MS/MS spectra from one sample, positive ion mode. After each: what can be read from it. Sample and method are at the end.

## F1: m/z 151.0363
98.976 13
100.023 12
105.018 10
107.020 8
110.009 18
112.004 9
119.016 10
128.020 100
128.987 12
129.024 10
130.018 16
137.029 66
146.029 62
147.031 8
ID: No confident match or formula. Retention 0.3 min.

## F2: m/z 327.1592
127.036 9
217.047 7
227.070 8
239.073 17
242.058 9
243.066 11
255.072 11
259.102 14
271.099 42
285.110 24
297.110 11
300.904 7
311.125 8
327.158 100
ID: Tentative composition C20H23O4+. Retention 0.4 min.

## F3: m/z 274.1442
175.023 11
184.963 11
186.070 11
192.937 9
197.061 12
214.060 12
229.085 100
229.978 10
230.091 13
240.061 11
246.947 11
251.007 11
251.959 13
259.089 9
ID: Tentative composition C16H20NO3+. Some main peaks are unassigned, so the spectrum may be mixed. Retention 0.4 min.

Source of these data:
Sample origin: Citrus sinensis
MS platform: maXis 4G
Preparation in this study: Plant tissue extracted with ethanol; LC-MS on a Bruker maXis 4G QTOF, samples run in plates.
Sample metadata: genotype: rootstock: Swingle; strain: Valencia; hlb disease rating: 4.5; health: Sick; material: Leaf
Study: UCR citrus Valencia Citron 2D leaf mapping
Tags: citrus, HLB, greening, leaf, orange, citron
